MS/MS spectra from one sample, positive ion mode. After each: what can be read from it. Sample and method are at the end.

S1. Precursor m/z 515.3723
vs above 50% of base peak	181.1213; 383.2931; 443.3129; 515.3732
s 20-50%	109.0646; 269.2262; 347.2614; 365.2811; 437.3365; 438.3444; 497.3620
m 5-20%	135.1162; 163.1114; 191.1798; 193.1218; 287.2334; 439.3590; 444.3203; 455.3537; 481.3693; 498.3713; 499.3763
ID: Losses from the precursor: H2O to 497.3620, C2H4O2 to 455.3537. Best ion formula, uncertain: C32H51O5+. Confidence 0.84. It comes off at 13.7 min.

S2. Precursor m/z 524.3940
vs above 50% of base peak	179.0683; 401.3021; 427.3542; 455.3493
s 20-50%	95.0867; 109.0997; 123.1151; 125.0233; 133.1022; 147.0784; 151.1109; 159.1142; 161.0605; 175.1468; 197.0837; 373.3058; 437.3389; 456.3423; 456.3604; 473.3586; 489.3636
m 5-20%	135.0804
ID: Best ion formula, uncertain: C28H55NNaO6+. This ion alone may not settle the call. Confidence 0.51. It comes off at 13.7 min.

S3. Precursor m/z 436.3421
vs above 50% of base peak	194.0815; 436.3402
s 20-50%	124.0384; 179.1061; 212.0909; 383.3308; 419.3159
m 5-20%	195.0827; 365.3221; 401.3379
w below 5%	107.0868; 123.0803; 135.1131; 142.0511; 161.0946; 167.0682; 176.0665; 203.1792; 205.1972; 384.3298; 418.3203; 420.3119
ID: Losses from the precursor: NH3 to 419.3159. Best ion formula, uncertain: C26H46NO4+. Confidence 0.85. It comes off at 13.7 min.
Possible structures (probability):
  Maxacalcitol, C=C1C(=CC=C2CCCC3(C)C2CCC3C(C)OCCC(C)(C)O)CC(O)CC1O as [M+NH4]+ (0.09)
  CCCCC(CC)COC(=O)C(=CC=C1CCCN1C)C(=O)OCC(CC)CCCC as [M+H]+ (0.07)
  something else (0.84)

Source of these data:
Species: Euphorbia milii
Mass spectrometer: Maxis II q-TOF
Preparation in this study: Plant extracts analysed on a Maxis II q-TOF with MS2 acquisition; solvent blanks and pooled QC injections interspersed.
Project: Various plant parts
MassIVE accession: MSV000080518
